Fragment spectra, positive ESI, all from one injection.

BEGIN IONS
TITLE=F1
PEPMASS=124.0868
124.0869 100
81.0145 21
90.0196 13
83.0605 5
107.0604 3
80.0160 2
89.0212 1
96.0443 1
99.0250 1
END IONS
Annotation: Ion formula probably C6H10N3+. Retention 557 s.

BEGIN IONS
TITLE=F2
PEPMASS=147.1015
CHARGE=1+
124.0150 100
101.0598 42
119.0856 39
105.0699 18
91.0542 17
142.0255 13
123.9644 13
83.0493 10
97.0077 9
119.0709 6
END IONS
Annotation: C7H15O3+; most likely C7H14O3 as [M+H]+. No structure assigned. Some main peaks are unassigned, so the spectrum may be mixed. Retention 330 s.

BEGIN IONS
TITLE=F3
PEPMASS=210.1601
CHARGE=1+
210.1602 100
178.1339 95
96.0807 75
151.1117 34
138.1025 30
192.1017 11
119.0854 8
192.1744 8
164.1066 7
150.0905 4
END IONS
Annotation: Ion formula probably C11H20N3O+. Confidence 0.65. Retention 266 s.
Assigned peaks: 210.1602 precursor; 178.1339 C10H16N3+ loss of CH4O; 164.1066 C10H14NO+ loss of CH6N2; 151.1117 C10H15O+ loss of CH5N3; 150.0905 C9H12NO+ loss of C2H8N2; 138.1025 C7H12N3+ loss of C4H8O; 119.0854 C9H11+ loss of C2H9N3O; 96.0807 C6H10N+

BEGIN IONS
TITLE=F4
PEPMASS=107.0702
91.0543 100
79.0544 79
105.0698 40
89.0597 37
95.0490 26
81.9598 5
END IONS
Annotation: Ion formula C4H11O3+; adduct and structure open. Some main peaks are unassigned, so the spectrum may be mixed. Retention 294 s.

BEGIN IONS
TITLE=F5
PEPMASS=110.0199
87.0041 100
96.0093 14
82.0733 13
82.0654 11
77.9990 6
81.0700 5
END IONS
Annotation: Reads as magnesium adduct ion (MgC2H4N3O+). A better scan would help confirm this. Confidence 0.90. Retention 270 s.

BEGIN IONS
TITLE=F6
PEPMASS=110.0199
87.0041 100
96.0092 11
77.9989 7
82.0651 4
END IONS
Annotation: Reads as magnesium adduct ion (MgC2H4N3O+). Confidence 0.92. Retention 553 s.

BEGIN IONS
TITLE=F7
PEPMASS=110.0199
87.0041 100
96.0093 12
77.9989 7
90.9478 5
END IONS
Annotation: Reads as magnesium adduct ion (MgC2H4N3O+). Confidence 0.92. Retention 510 s.

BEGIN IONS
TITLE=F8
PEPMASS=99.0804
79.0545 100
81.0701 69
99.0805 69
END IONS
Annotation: C6H11O+; most likely C6H10O as [M+H]+. No structure assigned. Retention 305 s.

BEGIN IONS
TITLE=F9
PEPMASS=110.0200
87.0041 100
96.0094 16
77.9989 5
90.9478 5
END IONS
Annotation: Reads as magnesium adduct ion (MgC2H4N3O+). Confidence 0.92. Retention 386 s.

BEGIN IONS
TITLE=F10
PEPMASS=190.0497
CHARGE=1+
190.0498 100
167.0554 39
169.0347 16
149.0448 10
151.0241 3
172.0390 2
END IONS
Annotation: Ion formula C10H8NO3+; adduct and structure open. Retention 284 s.

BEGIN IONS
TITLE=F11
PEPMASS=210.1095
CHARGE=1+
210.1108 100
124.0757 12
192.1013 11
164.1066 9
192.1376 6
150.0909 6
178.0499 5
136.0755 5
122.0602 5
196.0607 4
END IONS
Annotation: Ion formula probably C9H17NNaO3+. Confidence 0.52. Retention 245 s.
Assigned peaks: 210.1108 precursor; 150.0909 C9H12NO+ loss of H5NaO2; 136.0755 C8H10NO+ loss of CH7NaO2; 124.0757 C7H10NO+ loss of C2H7NaO2; 122.0602 C7H8NO+ loss of C2H9NaO2

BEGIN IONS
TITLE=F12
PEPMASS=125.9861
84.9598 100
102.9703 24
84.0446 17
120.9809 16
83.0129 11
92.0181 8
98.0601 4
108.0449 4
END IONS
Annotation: Reads as calcium adduct ion (CaC3H4NO2+). Confidence 0.65. Retention 503 s.

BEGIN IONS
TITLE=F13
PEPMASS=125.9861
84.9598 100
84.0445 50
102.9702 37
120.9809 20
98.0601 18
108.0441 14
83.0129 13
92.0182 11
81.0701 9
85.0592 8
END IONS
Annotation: Reads as calcium adduct ion (CaC3H4NO2+). Confidence 0.65. Retention 295 s.

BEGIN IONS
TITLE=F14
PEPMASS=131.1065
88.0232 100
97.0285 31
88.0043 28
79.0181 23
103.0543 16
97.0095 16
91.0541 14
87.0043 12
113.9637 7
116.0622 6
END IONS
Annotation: Ion formula probably C7H15O2+. Some main peaks are unassigned, so the spectrum may be mixed. Retention 274 s.

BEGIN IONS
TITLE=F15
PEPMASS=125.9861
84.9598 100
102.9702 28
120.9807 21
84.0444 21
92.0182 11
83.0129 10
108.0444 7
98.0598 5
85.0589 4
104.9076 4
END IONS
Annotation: Reads as calcium adduct ion (CaC3H4NO2+). Confidence 0.65. Retention 468 s.

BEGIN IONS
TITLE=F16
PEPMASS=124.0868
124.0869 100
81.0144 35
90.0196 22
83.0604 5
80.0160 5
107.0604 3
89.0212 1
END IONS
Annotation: C6H10N3+; most likely C6H9N3 as [M+H]+. No structure assigned. Retention 526 s.

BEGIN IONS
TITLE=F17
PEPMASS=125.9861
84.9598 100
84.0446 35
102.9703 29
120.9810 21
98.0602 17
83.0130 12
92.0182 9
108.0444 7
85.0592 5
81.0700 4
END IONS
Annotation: Reads as calcium adduct ion (CaC3H4NO2+). Confidence 0.65. Retention 369 s.

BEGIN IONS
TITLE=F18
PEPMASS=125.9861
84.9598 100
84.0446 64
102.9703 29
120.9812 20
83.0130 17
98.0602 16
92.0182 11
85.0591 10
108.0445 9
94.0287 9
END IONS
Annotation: Reads as calcium adduct ion (CaC3H4NO2+). Confidence 0.65. Retention 323 s.

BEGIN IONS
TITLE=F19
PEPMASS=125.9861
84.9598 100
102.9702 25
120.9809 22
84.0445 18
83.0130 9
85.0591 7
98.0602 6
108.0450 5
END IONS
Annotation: Reads as calcium adduct ion (CaC3H4NO2+). Confidence 0.65. Retention 446 s.

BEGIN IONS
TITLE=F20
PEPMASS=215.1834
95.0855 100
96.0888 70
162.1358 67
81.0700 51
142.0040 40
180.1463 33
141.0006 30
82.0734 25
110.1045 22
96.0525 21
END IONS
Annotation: Ion formula probably C12H24NO2+. The selected precursor is its M+1 isotope peak. Retention 519 s.

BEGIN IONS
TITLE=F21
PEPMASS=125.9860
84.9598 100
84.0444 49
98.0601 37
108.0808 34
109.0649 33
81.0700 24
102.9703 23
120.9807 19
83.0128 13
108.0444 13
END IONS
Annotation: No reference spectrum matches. No confident formula. Retention 225 s.

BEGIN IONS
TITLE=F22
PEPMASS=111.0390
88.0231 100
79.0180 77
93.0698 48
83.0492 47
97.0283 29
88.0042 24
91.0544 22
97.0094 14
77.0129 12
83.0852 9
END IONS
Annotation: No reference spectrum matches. No confident formula. Retention 267 s.

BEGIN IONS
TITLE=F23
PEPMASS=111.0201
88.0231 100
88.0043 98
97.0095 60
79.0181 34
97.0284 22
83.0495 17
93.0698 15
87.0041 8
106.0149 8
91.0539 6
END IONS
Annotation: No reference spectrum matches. No confident formula. Retention 560 s.

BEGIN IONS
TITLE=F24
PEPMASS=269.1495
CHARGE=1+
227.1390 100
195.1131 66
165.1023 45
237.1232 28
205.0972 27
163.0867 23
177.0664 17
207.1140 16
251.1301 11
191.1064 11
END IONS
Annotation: C13H21N2O4+; most likely C13H20N2O4 as [M+H]+. No structure assigned. Confidence 0.89. Retention 287 s.
Assigned peaks: 237.1232 C12H17N2O3+ loss of CH4O; 227.1390 C11H19N2O3+ loss of C2H2O; 205.0972 C11H13N2O2+ loss of C2H8O2; 195.1131 C10H15N2O2+ loss of C3H6O2; 191.1064 C12H15O2+ loss of CH6N2O2; 165.1023 C9H13N2O+; 163.0867 C9H11N2O+

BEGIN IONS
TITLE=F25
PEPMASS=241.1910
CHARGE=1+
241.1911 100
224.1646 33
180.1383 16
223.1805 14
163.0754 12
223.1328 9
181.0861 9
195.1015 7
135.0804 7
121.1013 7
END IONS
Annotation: Ion formula probably C13H25N2O2+. Confidence 0.86. Retention 306 s.
Assigned peaks: 241.1911 precursor; 224.1646 C13H22NO2+ loss of NH3; 223.1805 C13H23N2O+ loss of H2O; 180.1383 C11H18NO+ loss of C2H7NO; 121.1013 C9H13+

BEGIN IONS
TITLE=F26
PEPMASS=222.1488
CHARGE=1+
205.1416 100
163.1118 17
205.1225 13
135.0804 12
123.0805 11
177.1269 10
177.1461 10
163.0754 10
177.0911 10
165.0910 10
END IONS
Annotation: Ion formula probably C13H20NO2+. Some main peaks are unassigned, so the spectrum may be mixed. Retention 319 s.

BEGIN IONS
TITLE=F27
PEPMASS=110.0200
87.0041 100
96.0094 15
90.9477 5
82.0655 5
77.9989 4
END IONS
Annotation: Reads as magnesium adduct ion (MgC2H4N3O+). Confidence 0.92. Retention 352 s.

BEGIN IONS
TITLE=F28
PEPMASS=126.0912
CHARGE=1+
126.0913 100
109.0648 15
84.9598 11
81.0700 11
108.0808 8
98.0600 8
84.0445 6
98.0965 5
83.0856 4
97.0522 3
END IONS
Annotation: C7H12NO+; most likely C7H11NO as [M+H]+. No structure assigned. Confidence 0.81. Retention 231 s.
Structure candidates for C7H11NO [M+H]+, most likely first: 4-ethyl-3-methyl-1,2-dihydropyrrol-5-one, CCC1=C(C)CNC1=O, p=16%; 4-propyl-1,2-dihydropyrrol-5-one, CCCC1=CCNC1=O, p=8%; other, p=76%
Assigned peaks: 126.0913 precursor; 109.0648 C7H9O+ loss of NH3; 108.0808 C7H10N+ loss of H2O; 98.0965 C6H12N+ loss of CO; 98.0600 C5H8NO+ loss of C2H4; 84.0445 C4H6NO+ loss of C3H6; 83.0856 C6H11+ loss of HNCO; 81.0700 C6H9+ loss of CH3NO

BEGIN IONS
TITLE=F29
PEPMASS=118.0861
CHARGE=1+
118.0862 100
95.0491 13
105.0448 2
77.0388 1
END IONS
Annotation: Ion formula probably C5H12NO2+. Retention 504 s.

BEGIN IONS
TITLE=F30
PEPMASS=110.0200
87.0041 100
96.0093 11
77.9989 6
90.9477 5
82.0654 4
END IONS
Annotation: Reads as magnesium adduct ion (MgC2H4N3O+). A better scan would help confirm this. Confidence 0.90. Retention 425 s.

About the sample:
MS platform: Q Exactive
Study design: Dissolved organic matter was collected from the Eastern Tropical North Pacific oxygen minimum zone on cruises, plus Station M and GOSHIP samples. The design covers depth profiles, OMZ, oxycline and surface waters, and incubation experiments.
Run type: pooled QC
Method: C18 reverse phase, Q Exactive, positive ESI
Study: Lab ETNP 2017 and 2018
Keywords: DOM, marine metabolomes
